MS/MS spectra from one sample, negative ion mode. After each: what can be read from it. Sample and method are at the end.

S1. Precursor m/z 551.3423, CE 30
209.1009(17) = C12H17OS-,
213.0958(11) = C11H17O2S-,
237.0960(61) = C13H17O2S-,
239.1116(25) = C13H19O2S-,
264.0832(45) = C14H16O3S-•,
265.0906(27) = C14H17O3S-,
295.1014(11) = C15H19O4S-,
322.0887(27) = C16H18O5S-•,
337.1484(22) = C18H25O4S-,
365.1774(19),
377.2162(17) = C22H33O3S- (C9H18O3 lost),
393.2102(8) = C22H33O4S- (C9H18O2 lost),
394.2191(74) = C22H34O4S-•,
395.2265(100) = C22H35O4S- (C9H16O2 lost),
396.2302(11),
421.2064(14) = C23H33O5S- (C8H18O lost),
493.2314(38),
507.3536(8) = C30H51O4S- (CO2 lost)
Result: Likely formula C31H52O6S ([M-H]-, ion C31H51O6S-). Confidence 0.79. Elutes at 6.8 min.

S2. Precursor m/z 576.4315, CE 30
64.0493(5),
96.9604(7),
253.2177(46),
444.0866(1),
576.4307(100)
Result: Formula candidates: C31H62NO6S-, score 0.33. Elutes at 6.8 min.

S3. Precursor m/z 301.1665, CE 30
217.0726(16) = C9H13O6- (C6H12 lost),
218.0735(1),
285.1356(10) = C14H21O6- (CH4 lost),
286.1380(1),
301.1667(100) = C15H25O6- precursor
Result: Ion formula probably C15H25O6-. Another ion of the same compound would help confirm this. Confidence 0.81. Elutes at 6.8 min.

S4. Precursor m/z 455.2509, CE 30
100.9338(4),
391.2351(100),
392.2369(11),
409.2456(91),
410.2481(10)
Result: Losses from the precursor: CH2O2 to 409.2456, CH2O2 + H2O to 391.2351. Formula candidates: C23H40N2O3PS-, score 0.09. Elutes at 6.8 min.

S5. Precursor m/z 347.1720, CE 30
160.7991(13),
275.1514(100) = C13H23O6- (C3H4O2 lost),
302.1696(45),
303.1661(29)
Result: Ion formula probably C16H27O8-. Confidence 0.83. Elutes at 6.8 min.

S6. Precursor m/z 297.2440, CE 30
59.0140(3) = C2H3O2-,
117.0016(1),
253.2546(3) = C17H33O- (CO2 lost),
297.2440(100) = C18H33O3- precursor
Result: Likely formula C18H34O3 ([M-H]-, ion C18H33O3-). Confidence 0.79. Elutes at 6.8 min.
Ranked candidates for C18H34O3 [M-H]-: 3-pentadecyloxirane-2-carboxylic acid, CCCCCCCCCCCCCCCC1OC1C(=O)O: 40%; something else: 60%

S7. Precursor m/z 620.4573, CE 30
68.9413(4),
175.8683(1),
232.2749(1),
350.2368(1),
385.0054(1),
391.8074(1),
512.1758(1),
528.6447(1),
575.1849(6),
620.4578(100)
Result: Ion formula probably C33H66NO7S-. Another ion of the same compound would help confirm this. Elutes at 6.9 min.

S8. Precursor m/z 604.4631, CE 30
116.9290(1),
145.0294(1) = C9H5O2-,
175.0397(1) = C10H7O3-,
180.8909(1),
350.2376(9) = C17H36NO4S-,
351.2395(1),
392.2499(2) = C19H38NO5S-,
512.3842(1),
530.3939(1),
531.3737(1) = C29H55O6S- (C4H11N lost),
604.4625(100) = C33H66NO6S- precursor
Result: Likely formula C33H67NO6S ([M-H]-, ion C33H66NO6S-). Likely class: Fatty Acyls. Confidence 0.79. Elutes at 7.0 min.

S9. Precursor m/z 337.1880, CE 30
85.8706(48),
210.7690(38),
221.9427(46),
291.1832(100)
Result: Ion formula probably C15H29O8-. Elutes at 7.0 min.

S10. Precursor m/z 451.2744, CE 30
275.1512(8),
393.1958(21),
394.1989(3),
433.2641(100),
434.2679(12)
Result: Losses from the precursor: H2O to 433.2641. Formula candidates: C22H43O7S-, score 0.18. Elutes at 7.0 min.

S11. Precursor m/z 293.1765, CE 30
61.8856(4),
71.0143(7) = C3H3O2-,
96.9608(4),
145.1063(8),
220.1472(38) = C14H20O2-•,
221.1549(100) = C14H21O2- (C3H4O2 lost),
222.1596(6),
234.1055(9),
235.1004(5),
236.1061(99) = C13H16O4-•,
237.1118(4),
248.1214(5)
Result: Tentatively CC(C)(C)C1=CC(O)(CCC(=O)O)C=C(C(C)(C)C)C1=O or a related isomer (C17H26O4, [M-H]-). Confidence 0.51. Elutes at 7.0 min.
Ranked candidates for C17H26O4 [M-H]-: CC(C)(C)C1=CC(O)(CCC(=O)O)C=C(C(C)(C)C)C1=O: 40%; 2-(3,5-ditert-butyl-4-hydroxyphenoxy)propanoic acid, CC(Oc1cc(C(C)(C)C)c(O)c(C(C)(C)C)c1)C(=O)O: 10%; something else: 50%

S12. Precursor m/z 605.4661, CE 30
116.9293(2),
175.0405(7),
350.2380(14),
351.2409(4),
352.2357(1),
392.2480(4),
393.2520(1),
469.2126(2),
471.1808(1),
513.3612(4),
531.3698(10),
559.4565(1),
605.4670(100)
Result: Likely formula C33H67NO6S ([M-H]-, ion C33H66NO6S-). Likely class: Fatty Acyls. The selected precursor is its M+1 isotope peak. Confidence 0.75. Elutes at 7.0 min.

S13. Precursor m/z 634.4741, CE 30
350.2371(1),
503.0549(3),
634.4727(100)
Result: Ion formula probably C34H68NO7S-. Another ion of the same compound would help confirm this. Elutes at 7.0 min.

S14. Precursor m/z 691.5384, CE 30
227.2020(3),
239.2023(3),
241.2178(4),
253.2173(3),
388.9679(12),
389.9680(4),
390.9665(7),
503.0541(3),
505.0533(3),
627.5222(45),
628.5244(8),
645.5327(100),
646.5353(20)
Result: Likely inorganic or metal-containing ion. Confidence 0.80. Elutes at 7.0 min.

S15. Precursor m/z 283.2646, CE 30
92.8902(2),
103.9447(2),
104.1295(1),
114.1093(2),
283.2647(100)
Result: Ion formula probably C18H35O2-. Possibly formed in the source. Elutes at 7.0 min.

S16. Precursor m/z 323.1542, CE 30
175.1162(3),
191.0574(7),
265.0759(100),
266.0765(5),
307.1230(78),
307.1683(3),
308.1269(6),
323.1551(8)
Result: Formula candidates: C14H27O6S-, score 0.88. Top candidate: [M-H]- of C14H28O6S. Under C14H27O6S-: main product ions: 307.1230 C13H23O6S-, 265.0759 C10H17O6S-, 191.0574 C7H11O6-. Elutes at 7.0 min.

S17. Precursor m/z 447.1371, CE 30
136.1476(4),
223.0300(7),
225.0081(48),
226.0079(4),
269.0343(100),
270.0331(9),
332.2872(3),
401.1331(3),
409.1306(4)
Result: Formula candidates: C25H20FN2O5-, score 0.50. Elutes at 7.0 min.

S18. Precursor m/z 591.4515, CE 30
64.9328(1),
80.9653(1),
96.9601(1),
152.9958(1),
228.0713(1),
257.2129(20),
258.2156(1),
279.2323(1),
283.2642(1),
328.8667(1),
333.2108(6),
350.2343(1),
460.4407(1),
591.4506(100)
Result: Ion formula probably C32H64NO6S-. The selected precursor is its M+1 isotope peak. Confidence 0.89. Elutes at 7.0 min.

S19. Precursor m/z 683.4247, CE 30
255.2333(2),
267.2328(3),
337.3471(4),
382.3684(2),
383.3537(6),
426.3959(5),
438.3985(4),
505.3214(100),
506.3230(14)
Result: Formula candidates: C34H59N4O10-, score 0.12. Elutes at 7.0 min.

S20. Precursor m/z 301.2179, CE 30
59.0139(29) = C2H3O2-,
75.9024(5),
94.0339(5),
186.9643(5),
203.1793(10),
257.2281(39) = C19H29- (CO2 lost),
301.2179(100) = C20H29O2- precursor
Result: Likely the lipid FA 20:5 (C20H30O2, [M-H]-). Confidence 0.90. Elutes at 7.1 min.

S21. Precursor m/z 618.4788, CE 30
350.2376(8) = C17H36NO4S-,
351.2403(1),
392.2481(3) = C19H38NO5S-,
618.4783(100) = C34H68NO6S- precursor
Result: Likely formula C34H69NO6S ([M-H]-, ion C34H68NO6S-). Likely class: Fatty Acyls. Confidence 0.78. Elutes at 7.1 min.
Ranked candidates for C34H69NO6S [M-H]-: Sulfobacin A, CC(C)CCCCCCCCCCCC(O)CC(=O)NC(CS(=O)(=O)O)C(O)CCCCCCCCCCCC(C)C: 49%; something else: 51%

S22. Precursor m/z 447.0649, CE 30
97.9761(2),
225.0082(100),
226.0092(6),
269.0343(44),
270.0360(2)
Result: Formula candidates: C17H20ClN2O8S-, score 0.10. The spectrum may be mixed. Elutes at 7.1 min.

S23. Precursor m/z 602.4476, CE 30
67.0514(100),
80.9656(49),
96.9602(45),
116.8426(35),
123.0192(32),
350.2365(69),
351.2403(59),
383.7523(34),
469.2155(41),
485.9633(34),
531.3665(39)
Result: Ion formula probably C33H64NO6S-. Some main peaks are unassigned, so the spectrum may be mixed. Elutes at 7.1 min.

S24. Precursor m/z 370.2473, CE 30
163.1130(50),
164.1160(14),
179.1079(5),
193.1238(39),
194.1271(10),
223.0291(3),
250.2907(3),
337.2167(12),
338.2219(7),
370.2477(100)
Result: Likely formula C24H34O3 ([M-H]-, ion C24H33O3-). Likely class: Benzene and substituted derivatives. The selected precursor is its M+1 isotope peak. Confidence 0.92. Elutes at 7.1 min.

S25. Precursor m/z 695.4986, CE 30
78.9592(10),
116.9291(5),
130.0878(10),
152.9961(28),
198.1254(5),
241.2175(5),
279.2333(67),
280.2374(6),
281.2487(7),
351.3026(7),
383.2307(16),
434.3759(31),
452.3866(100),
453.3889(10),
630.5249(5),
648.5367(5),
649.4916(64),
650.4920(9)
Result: Losses from the precursor: CH2O2 to 649.4916. Elutes at 7.1 min.

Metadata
Source: Thermus thermophilus
MS platform: Thermo Orbitrap Exploris 120
Study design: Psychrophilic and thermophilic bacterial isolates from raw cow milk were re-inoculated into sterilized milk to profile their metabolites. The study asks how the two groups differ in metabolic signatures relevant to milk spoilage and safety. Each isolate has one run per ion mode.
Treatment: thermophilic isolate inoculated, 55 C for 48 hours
Material: sterilized milk culture
Method: negative ion mode
Strain: isolate AR1
Group: thermophile
Dataset: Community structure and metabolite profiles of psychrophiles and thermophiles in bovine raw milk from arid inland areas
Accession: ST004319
